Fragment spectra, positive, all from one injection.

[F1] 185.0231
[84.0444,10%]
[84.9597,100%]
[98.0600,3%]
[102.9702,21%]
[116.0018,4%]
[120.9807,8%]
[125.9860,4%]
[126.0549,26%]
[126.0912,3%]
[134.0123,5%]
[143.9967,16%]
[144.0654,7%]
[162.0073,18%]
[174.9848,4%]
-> Likely calcium adduct ion: CaC5H9N2O3+. (p = 0.68). Retention 163 s.

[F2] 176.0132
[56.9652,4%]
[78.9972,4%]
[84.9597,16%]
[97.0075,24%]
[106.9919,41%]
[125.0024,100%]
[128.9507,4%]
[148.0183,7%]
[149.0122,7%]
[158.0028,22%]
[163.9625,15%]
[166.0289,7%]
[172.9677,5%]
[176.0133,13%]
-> Likely calcium adduct ion: CaC6H6N3O+. (p = 0.83). Retention 173 s.

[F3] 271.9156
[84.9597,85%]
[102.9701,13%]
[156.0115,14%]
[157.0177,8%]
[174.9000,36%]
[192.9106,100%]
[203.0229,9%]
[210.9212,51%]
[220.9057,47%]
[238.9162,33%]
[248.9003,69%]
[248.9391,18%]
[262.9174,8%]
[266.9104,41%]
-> Likely inorganic or metal-containing ion. (p = 0.80). Retention 166 s.

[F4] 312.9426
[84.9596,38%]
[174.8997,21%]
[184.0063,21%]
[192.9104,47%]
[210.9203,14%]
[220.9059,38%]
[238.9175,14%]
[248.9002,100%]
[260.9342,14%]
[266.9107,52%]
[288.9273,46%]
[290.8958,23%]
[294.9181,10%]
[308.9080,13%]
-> Likely inorganic or metal-containing ion. (p = 0.80). Retention 170 s.

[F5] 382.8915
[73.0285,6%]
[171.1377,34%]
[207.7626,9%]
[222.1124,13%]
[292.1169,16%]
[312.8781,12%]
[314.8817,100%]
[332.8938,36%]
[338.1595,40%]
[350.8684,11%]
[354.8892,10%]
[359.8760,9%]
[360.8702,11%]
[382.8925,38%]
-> Likely inorganic or metal-containing ion. (p = 0.65). Retention 177 s.

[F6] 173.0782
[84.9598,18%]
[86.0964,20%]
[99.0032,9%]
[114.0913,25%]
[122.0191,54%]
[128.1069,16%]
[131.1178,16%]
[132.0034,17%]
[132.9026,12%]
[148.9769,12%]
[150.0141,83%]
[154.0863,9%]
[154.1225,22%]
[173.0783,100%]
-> No confident match or formula. Retention 161 s.

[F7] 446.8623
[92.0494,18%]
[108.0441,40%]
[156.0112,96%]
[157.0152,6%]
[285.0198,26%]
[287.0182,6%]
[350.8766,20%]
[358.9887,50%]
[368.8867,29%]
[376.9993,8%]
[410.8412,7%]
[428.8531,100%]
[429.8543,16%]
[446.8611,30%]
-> Likely inorganic or metal-containing ion. This scan alone may not settle the call. (p = 0.63). Retention 161 s.

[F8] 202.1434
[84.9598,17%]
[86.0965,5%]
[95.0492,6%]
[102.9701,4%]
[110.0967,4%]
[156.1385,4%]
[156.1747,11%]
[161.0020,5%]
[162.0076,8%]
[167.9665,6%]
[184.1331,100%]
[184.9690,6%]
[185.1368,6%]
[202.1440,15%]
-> Losses from the precursor: H2O to 184.1331. Tentative composition C10H20NO3+. (p = 0.88). Retention 175 s.

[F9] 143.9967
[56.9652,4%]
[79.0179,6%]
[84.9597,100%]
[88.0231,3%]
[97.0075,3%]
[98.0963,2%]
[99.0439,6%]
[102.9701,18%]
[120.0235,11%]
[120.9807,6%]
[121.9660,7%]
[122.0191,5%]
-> Likely inorganic or metal-containing ion. (p = 0.80). Retention 164 s.

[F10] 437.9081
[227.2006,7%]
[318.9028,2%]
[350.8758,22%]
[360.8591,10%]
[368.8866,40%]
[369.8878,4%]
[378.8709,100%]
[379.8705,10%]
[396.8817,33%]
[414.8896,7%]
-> Likely inorganic or metal-containing ion. (p = 0.80). Retention 161 s.

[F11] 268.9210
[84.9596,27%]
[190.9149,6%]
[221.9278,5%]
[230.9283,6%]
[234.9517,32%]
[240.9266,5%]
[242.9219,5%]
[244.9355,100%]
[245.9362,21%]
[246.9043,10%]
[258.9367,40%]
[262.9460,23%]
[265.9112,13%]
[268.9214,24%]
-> Likely inorganic or metal-containing ion. (p = 0.80). Retention 167 s.

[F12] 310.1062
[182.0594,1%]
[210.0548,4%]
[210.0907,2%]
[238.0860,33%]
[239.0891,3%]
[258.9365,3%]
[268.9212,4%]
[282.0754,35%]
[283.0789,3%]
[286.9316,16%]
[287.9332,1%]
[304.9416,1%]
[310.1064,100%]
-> Losses from the precursor: C2H4 to 282.0754. Tentative composition C18H16NO4+. (p = 0.65). Retention 160 s.

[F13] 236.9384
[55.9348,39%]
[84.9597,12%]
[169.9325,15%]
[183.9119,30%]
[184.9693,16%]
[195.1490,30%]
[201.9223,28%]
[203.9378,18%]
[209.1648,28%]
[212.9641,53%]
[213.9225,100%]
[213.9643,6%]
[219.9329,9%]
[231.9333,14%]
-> Likely inorganic or metal-containing ion. (p = 0.80). Retention 171 s.

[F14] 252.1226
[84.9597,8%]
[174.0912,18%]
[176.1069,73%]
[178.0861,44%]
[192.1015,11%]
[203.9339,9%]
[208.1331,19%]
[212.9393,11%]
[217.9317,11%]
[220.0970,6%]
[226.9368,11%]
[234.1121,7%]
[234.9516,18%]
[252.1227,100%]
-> Losses from the precursor: CO2 to 208.1331, C2H4O2 to 192.1015. C13H18NO4+; most likely C13H17NO4 as [M+H]+. No structure assigned. (p = 0.90). Retention 177 s.
Possible structures for C13H17NO4 [M+H]+ (probability): C=CC1=CC(C(C)(C)C(=O)O)C=CN1C(=O)OC: 5% | COC(=O)c1c(C=C(C)C(=O)O)c(C)n(C)c1C: 5% | something else: 90%

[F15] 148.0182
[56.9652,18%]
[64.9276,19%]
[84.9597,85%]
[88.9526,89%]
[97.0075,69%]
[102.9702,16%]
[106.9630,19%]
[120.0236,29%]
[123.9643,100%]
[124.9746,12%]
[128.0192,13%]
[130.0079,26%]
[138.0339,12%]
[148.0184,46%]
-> Losses from the precursor: H2O to 130.0079, CO to 120.0236. Retention 166 s.

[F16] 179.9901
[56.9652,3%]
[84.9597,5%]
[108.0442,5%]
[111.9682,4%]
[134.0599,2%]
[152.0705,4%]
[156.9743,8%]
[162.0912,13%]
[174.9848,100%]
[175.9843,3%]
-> Likely inorganic or metal-containing ion. This scan alone may not settle the call. (p = 0.78). Retention 160 s.

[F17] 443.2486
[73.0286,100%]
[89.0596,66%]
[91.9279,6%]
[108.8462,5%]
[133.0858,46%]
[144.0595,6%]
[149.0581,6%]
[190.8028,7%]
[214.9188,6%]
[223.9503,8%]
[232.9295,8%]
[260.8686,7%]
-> C19H39O11+; most likely C19H38O11 as [M+H]+. No structure assigned. (p = 0.74). Retention 172 s.
Possible structures for C19H38O11 [M+H]+ (probability): O=COCCOCCOCCOCCOCCOCCOCCOCCOCCO (in silico): 17% | O=C(O)CCOCCOCCOCCOCCOCCOCCOCCOCCO: 5% | something else: 78%

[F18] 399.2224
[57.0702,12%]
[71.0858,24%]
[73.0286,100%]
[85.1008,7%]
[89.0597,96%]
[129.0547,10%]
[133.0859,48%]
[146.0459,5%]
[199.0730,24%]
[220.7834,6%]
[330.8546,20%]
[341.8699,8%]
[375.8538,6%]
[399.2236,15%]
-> C17H35O10+; most likely C17H34O10 as [M+H]+. No structure assigned. (p = 0.90). Retention 172 s.
Possible structures for C17H34O10 [M+H]+ (probability): O=COCCOCCOCCOCCOCCOCCOCCOCCO (in silico): 17% | O=C(O)CCOCCOCCOCCOCCOCCOCCOCCO: 15% | something else: 68%

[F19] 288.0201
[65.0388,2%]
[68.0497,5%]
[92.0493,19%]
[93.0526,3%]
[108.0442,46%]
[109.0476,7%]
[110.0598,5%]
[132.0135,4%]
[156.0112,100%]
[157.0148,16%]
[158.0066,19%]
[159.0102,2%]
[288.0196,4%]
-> Tentatively Cc1onc(NS(=O)(=O)c2ccc(N)cc2)c1Cl (C10H10ClN3O3S, [M+H]+). (p = 0.67). Retention 162 s.
Possible structures for C10H10ClN3O3S [M+H]+ (probability): Cc1onc(NS(=O)(=O)c2ccc(N)cc2)c1Cl: 67% | something else: 33%

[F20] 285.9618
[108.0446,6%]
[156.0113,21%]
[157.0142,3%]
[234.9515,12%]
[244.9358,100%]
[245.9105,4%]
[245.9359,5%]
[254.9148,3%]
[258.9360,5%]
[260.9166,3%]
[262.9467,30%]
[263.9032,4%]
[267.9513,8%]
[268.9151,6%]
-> Likely inorganic or metal-containing ion. (p = 0.80). Retention 176 s.

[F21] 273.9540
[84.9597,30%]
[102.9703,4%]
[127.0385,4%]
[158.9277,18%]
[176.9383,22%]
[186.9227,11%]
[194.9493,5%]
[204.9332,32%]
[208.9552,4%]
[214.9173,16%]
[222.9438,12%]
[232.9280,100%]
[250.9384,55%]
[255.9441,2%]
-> Likely inorganic or metal-containing ion. (p = 0.80). Retention 171 s.

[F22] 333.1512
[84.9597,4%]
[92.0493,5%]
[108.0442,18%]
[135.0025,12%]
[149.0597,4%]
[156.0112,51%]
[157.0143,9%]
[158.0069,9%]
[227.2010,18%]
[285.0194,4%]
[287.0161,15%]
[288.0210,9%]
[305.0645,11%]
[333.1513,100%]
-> The ion is C13H26NaO8+. Another ion of the same compound would help confirm this. Much of the strong signal is not assigned to this ion. Retention 161 s.

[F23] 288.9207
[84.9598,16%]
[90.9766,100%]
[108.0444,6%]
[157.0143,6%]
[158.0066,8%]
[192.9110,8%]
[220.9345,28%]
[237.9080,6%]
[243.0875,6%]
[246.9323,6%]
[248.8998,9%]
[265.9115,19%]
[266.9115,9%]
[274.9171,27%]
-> Likely inorganic or metal-containing ion. (p = 0.80). Retention 168 s.

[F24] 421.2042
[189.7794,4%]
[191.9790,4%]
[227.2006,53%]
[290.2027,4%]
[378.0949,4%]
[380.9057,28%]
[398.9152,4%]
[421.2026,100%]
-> C17H34NaO10+; most likely C17H34O10 as [M+Na]+. No structure assigned. Likely class: Carboxylic acids and derivatives. Another ion of the same compound would help confirm this. (p = 0.77). Retention 168 s.

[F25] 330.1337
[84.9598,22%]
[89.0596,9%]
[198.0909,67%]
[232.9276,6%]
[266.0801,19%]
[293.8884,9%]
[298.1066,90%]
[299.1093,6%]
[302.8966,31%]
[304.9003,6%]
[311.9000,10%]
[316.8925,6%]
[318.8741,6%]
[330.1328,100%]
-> Losses from the precursor: C5H8O4 to 198.0909. Fragments with one fitting formula: 89.0596 C4H9O2+. Retention 174 s.

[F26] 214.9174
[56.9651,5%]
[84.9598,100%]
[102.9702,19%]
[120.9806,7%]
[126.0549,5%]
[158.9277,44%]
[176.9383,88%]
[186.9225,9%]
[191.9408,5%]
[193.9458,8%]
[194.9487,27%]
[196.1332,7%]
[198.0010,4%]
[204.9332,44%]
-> Likely inorganic or metal-containing ion. (p = 0.80). Retention 168 s.

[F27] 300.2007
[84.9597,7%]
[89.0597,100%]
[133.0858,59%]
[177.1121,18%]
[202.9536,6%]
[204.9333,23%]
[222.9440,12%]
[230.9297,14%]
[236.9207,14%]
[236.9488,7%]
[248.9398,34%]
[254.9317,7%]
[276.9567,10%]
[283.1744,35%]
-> Losses from the precursor: NH3 to 283.1744. [M+NH4]+ of C12H26O7, probably Hexaethylene glycol, OCCOCCOCCOCCOCCOCCO. (p = 0.82). Retention 176 s.
Possible structures for C12H26O7 [M+NH4]+ (probability): Hexaethylene glycol, OCCOCCOCCOCCOCCOCCO: 82% | something else: 18%

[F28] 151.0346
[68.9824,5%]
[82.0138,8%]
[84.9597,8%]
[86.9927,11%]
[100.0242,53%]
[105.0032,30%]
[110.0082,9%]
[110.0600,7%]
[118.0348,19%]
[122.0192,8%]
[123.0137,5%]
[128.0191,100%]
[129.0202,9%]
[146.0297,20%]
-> Likely magnesium adduct ion: MgC5H7N2O2+. This scan alone may not settle the call. (p = 0.75). Retention 173 s.

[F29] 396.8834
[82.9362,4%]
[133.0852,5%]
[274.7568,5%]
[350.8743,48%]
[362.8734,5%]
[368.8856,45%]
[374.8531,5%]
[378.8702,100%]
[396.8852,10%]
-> Likely inorganic or metal-containing ion. (p = 0.80). Retention 170 s.

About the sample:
Instrument: Q Exactive
Study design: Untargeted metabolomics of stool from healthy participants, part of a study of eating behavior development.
Run type: standard
Method: C18 RP-UHPLC, Q Exactive, positive mode
Title: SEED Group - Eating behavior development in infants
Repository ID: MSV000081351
